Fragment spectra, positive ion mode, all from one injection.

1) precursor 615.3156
strong (>30%): 148.0737 [C7H11NNaO+] 190.0844 [C9H13NNaO2+] 202.0845 [C10H13NNaO2+]
medium (5-30%): 134.0969 [C9H12N+] 146.0580 [C7H9NNaO+] 158.0942 [C9H13NNa+] 281.1628 313.1527 315.1683 325.1526 327.1684 365.1476 366.1550 367.1624 492.2470 [C26H35N3NaO5+] 615.3159 [C33H44N4NaO6+ precursor]
weak (<5%): 203.0879 490.2321 [C26H33N3NaO5+]
-> Tentatively Urobilinogen, CCC1=C(C)C(Cc2[nH]c(Cc3[nH]c(CC4NC(=O)C(C)=C4CC)c(C)c3CCC(=O)O)c(CCC(=O)O)c2C)NC1=O (C33H44N4O6, [M+Na]+). Likely class: Tetrapyrroles and derivatives. Retention time: 204 s.
Possible structures for C33H44N4O6 [M+Na]+ (probability): Urobilinogen, CCC1=C(C)C(Cc2[nH]c(Cc3[nH]c(CC4NC(=O)C(C)=C4CC)c(C)c3CCC(=O)O)c(CCC(=O)O)c2C)NC1=O 0.63; CCC1=C(C)C(Cc2[nH]c(Cc3[nH]c(CC4NC(=O)C(CC)=C4C)c(C)c3CCC(=O)O)c(CCC(=O)O)c2C)NC1=O 0.04; none of these 0.33

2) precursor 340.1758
strong (>30%): 83.0858 [C6H11+] 126.0918 [C7H12NO+]
medium (5-30%): 55.0548 [C4H7+] 127.0950 137.0603 [C8H9O2+] 165.0549 [C9H9O3+] 197.0815 [C10H13O4+] 340.1759 [C17H26NO6+ precursor]
-> Best ion formula, uncertain: C17H26NO6+. Retention time: 203 s.

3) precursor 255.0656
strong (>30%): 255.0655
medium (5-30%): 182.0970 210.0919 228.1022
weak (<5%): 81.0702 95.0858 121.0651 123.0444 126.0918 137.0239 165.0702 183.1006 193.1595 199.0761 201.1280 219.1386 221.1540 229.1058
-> Composition C15H11O4+; not identified further. A better scan would help confirm this. Retention time: 202 s.

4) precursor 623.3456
strong (>30%): 180.1024 [C10H14NO2+] 299.1388 [C17H19N2O3+] 466.2340 [C26H32N3O5+] 467.2389
medium (5-30%): 70.0656 [C4H8N+] 84.0810 [C5H10N+] 86.0966 [C5H12N+] 89.0599 297.1600 [C18H21N2O2+] 301.1550 [C17H21N2O3+] 303.1715 [C17H23N2O3+] 335.1996 343.1655 [C19H23N2O4+] 344.1729 [C16H26NO7+] 394.2136 [C23H28N3O3+] 438.2023 [C24H28N3O5+] 468.2473 591.3163 [C33H43N4O6+ loss of CH4O]
-> Best ion formula, uncertain: C34H47N4O7+. Retention time: 200 s.

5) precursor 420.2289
strong (>30%): 295.1445 [C18H19N2O2+]
medium (5-30%): 83.0858 [C6H11+] 126.0917 [C7H12NO+] 296.1479 420.2288 [C25H30N3O3+ precursor]
weak (<5%): 55.0548 180.1021
-> Likely formula C25H29N3O3 ([M+H]+, ion C25H30N3O3+). Retention time: 205 s.

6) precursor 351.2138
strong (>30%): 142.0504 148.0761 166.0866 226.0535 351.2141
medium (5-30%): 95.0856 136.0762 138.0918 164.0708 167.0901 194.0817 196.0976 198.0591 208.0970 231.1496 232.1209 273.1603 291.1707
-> Small ions: 142.0504 C6H8NO3+, 138.0918 C8H12NO+, 136.0762 C8H10NO+, 95.0856 C7H11+. Retention time: 200 s.

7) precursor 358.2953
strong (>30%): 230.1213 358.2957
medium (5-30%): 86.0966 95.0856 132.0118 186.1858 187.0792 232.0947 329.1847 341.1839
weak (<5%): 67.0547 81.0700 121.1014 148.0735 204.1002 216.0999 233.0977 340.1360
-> Best ion formula, uncertain: C20H40NO4+. This spectrum alone may not be enough to confirm it. Retention time: 202 s.

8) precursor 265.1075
strong (>30%): 122.0716 165.0550 [C9H9O3+] 223.0968 [C12H15O4+ loss of C2H2O]
medium (5-30%): 123.0750 144.0481 149.0965 [C10H13O+] 162.0916 163.0757 [C10H11O2+] 166.0583 205.0865 [C12H13O3+ loss of C2H4O2] 206.0816 207.1019 [C12H15O3+ loss of C2H2O2] 253.1188
weak (<5%): 81.0450 224.0372 224.1002 225.1240
-> Best ion formula, uncertain: C14H17O5+. Retention time: 199 s.

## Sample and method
Sample origin: Homo sapiens
Acquired on: Q Exactive
This injection: material: feces; treatment: omnivore diet; material form: aqueous; method: Q Exactive, C18 reverse phase, positive mode; extract: methanol-water (1:1)
Data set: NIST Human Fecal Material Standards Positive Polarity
